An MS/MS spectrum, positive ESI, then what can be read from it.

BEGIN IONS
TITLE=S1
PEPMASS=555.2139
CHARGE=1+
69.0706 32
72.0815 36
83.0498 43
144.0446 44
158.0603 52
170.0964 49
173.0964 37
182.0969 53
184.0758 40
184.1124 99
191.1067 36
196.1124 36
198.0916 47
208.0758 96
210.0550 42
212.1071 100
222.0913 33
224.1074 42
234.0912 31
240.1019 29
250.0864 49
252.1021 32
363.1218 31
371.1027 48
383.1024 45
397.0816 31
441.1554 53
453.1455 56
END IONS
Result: By mass alone: 170.0964 C12H12N+, 83.0498 C5H7O+. Observed at 39.1 min.

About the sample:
Source: Aspergillus terreus
Mass spectrometer: Q Exactive
Data set: FAC-MS A terreus
